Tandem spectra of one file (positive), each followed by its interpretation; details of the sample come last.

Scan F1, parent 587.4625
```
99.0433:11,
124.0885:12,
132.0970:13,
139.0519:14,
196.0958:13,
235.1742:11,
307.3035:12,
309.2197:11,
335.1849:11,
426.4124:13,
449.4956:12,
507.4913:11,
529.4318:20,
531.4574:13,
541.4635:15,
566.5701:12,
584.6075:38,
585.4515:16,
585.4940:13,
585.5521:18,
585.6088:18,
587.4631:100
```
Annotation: Best ion formula, uncertain: C37H63O5+. Much of the strong signal is not assigned to this ion. RT 641 s.

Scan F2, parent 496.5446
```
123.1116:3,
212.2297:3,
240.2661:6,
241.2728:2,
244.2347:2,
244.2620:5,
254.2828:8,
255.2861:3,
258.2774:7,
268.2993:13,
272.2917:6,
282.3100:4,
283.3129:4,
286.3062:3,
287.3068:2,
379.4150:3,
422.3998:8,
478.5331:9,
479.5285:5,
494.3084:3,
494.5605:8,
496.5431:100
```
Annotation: Losses from the precursor: H2O to 478.5331. RT 648 s.

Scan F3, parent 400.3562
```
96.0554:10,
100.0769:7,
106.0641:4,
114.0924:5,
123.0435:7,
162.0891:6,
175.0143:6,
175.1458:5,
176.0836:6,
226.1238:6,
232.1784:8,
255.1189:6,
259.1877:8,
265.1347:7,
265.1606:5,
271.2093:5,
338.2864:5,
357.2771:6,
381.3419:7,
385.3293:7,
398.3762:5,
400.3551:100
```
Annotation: Best ion formula, uncertain: C27H46NO+. This scan alone may not settle the call. RT 650 s.

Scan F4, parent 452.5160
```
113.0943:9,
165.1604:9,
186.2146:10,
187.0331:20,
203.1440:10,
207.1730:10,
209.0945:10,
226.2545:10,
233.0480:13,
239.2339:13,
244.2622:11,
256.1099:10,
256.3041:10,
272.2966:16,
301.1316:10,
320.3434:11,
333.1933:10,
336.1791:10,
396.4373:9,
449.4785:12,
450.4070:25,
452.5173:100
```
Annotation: Best ion formula, uncertain: C31H66N+. Much of the strong signal is not assigned to this ion. RT 653 s.

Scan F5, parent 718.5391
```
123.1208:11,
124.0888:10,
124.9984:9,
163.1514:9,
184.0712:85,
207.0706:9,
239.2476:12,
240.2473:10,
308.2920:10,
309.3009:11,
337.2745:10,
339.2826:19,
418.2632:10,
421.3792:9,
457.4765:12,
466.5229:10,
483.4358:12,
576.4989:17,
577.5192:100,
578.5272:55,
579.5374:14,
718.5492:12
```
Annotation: Composition C39H77NO8P+; not identified further. Likely class: Glycerophospholipids. This scan alone may not settle the call. RT 657 s.
Assigned peaks: 124.9984 C2H6O4P+; 308.2920 C20H38NO+; 421.3792 C24H54O3P+; 457.4765 C33H61+; 483.4358 C30H59O4+; 576.4989 C36H66NO4+; 577.5192 C37H69O4+; 578.5272 C33H73NO4P+

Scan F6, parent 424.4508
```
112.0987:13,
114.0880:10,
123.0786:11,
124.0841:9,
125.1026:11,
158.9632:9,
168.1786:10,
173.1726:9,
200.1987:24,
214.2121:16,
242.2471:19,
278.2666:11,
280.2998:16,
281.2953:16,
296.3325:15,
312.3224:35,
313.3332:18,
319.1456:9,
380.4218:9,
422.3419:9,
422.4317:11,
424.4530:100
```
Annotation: Best ion formula, uncertain: C28H58NO+. This scan alone may not settle the call. RT 668 s.

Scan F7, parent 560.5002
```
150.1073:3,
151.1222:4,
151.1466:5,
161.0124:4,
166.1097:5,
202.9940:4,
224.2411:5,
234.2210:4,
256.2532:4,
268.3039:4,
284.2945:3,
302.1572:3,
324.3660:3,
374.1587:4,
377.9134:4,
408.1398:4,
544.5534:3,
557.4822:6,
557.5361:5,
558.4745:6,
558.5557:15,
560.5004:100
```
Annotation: Composition C34H67NNaO3+; not identified further. Another ion of the same compound would help confirm this. RT 668 s.

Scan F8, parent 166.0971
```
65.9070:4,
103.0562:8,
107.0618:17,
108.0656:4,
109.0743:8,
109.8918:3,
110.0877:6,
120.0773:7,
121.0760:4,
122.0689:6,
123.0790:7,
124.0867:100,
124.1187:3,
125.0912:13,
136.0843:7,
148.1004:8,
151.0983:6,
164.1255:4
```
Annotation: Ion C8H12N3O+, likely [M+H]+ of C8H11N3O; structure open. This scan alone may not settle the call. RT 674 s.
Assigned peaks: 121.0760 C7H9N2+ loss of CH3NO; 124.0867 C6H10N3+ loss of C2H2O

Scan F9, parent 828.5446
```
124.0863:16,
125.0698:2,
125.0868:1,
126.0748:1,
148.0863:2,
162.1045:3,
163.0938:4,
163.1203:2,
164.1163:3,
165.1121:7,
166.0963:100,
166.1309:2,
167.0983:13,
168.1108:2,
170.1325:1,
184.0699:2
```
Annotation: A weak lead: PC 38:6, C46H80NO8P, [M+Na]+. Another ion of the same compound would help confirm this. RT 681 s.
Assigned peaks: 165.1121 C7H17O4+

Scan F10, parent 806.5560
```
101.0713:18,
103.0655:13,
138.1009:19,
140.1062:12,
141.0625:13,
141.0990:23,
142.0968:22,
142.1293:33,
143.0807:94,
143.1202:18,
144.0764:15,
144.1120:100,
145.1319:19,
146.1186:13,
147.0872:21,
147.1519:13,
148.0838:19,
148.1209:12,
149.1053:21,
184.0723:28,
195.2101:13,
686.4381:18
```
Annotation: Fragments with one fitting formula: 144.1120 C6H14N3O+, 143.0807 C6H11N2O2+, 101.0713 C4H9N2O+. RT 684 s.

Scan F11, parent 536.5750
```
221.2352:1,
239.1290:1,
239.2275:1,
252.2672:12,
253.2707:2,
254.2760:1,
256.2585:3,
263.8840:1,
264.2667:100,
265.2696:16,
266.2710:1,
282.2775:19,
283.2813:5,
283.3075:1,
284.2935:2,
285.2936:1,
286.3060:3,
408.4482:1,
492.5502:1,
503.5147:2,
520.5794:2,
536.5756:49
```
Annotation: Ranked ion formulas (unconfirmed): C36H74NO+ (51% of fragment height). RT 685 s.

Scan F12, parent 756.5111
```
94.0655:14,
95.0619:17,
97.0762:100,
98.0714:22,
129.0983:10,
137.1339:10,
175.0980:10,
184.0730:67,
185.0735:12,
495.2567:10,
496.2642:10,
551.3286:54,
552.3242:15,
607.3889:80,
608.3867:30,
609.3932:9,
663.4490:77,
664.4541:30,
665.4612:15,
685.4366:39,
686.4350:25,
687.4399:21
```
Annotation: Best ion formula, uncertain: C41H75NO9P+. RT 687 s.
Assigned peaks: 94.0655 C6H8N+; 175.0980 C11H13NO+•; 496.2642 C22H43NO9P+; 551.3286 C27H52O9P+; 552.3242 C26H51NO9P+; 608.3867 C30H59NO9P+; 685.4366 C37H66O9P+ loss of C4H9N; 686.4350 C36H65NO9P+ loss of C5H10; 687.4399 C36H66NO9P+•

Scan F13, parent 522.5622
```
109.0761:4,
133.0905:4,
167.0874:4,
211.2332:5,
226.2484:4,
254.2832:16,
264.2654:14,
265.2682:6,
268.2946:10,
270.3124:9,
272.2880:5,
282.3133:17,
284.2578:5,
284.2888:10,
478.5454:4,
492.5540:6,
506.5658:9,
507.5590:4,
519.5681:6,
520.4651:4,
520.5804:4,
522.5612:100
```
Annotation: Losses from the precursor: CH2O to 492.5540. Fragments with one fitting formula: 109.0761 C6H9N2+. RT 694 s.

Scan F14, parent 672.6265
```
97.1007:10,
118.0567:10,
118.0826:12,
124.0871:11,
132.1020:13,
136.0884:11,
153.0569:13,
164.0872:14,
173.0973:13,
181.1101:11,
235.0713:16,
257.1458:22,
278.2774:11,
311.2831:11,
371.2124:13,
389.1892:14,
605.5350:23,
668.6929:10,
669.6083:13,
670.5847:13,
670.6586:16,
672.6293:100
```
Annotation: Best ion formula, uncertain: C42H83NNaO3+. Another ion of the same compound would help confirm this. RT 701 s.

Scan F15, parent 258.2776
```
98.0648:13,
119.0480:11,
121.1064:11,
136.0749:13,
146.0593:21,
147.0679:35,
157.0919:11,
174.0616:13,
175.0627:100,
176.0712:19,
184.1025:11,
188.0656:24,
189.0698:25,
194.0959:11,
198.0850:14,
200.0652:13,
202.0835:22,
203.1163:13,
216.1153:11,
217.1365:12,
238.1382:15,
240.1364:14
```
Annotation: Best ion formula, uncertain: C16H36NO+. Much of the strong signal is not assigned to this ion. RT 702 s.

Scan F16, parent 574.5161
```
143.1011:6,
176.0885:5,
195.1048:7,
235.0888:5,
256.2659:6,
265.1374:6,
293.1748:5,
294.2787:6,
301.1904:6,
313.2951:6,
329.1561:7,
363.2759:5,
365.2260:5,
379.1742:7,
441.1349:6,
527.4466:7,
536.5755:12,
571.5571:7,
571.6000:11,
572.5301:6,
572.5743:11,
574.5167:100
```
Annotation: Best ion formula, uncertain: C35H69NNaO3+. Another ion of the same compound would help confirm this. RT 703 s.

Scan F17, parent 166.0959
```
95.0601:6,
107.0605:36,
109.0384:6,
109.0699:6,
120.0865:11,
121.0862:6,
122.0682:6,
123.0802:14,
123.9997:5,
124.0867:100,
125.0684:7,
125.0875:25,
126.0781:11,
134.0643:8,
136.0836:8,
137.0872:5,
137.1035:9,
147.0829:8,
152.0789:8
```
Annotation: Ion C8H12N3O+, likely [M+H]+ of C8H11N3O; structure open. This scan alone may not settle the call. RT 706 s.
Assigned peaks: 95.0601 C5H7N2+ loss of C3H5NO; 107.0605 C6H7N2+ loss of C2H5NO; 109.0384 C5H5N2O+ loss of C3H7N; 124.0867 C6H10N3+ loss of C2H2O
Possible structures for C8H11N3O [M+H]+ (probability): 0.15 N-(4,6-dimethylpyrimidin-2-yl)acetamide, CC(=O)Nc1nc(C)cc(C)n1; 0.85 other

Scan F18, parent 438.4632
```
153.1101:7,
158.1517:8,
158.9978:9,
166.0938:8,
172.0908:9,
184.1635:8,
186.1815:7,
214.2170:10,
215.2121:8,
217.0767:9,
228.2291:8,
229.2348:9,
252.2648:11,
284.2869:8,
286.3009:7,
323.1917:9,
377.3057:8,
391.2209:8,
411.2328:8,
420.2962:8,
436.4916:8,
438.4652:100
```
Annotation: Best ion formula, uncertain: C29H60NO+. This scan alone may not settle the call. RT 708 s.

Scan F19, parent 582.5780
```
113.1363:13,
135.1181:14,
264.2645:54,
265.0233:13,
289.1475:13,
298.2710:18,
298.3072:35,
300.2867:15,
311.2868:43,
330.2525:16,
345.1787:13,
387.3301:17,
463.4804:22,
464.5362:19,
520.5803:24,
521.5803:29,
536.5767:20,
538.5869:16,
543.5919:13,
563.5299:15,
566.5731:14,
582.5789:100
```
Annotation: Best ion formula, uncertain: C37H76NO3+. Much of the strong signal is not assigned to this ion. RT 708 s.

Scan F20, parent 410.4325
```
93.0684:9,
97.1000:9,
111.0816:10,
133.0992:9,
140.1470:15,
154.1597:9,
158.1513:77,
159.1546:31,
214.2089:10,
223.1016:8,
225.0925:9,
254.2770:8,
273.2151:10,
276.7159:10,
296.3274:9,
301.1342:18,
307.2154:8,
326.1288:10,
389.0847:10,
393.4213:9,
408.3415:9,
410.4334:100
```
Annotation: Best ion formula, uncertain: C27H56NO+. This scan alone may not settle the call. Much of the strong signal is not assigned to this ion. RT 709 s.

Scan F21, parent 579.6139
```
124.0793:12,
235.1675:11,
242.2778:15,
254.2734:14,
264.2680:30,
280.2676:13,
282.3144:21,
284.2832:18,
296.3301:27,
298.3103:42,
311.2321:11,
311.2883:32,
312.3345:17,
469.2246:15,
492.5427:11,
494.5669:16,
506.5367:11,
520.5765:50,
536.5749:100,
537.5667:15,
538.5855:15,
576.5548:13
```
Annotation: Ranked ion formulas (unconfirmed): C38H79N2O+ (50% of fragment height). Losses from the precursor: C3H6 to 537.5667. RT 711 s.

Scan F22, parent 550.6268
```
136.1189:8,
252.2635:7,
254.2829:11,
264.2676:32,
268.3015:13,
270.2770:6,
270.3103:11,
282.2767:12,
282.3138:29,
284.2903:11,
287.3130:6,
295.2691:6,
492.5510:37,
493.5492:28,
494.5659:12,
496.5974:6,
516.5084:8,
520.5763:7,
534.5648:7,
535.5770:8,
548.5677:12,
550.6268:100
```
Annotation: Best ion formula, uncertain: C38H80N+. RT 722 s.

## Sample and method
Organism: Homo sapiens
Acquired on: maXis
Run details: treatment: culture in medium at set pH; dose: pH 5; clinical group: cystic fibrosis; material: cystic fibrosis sputum
Study: WinCF pH Experiment Dec 2015
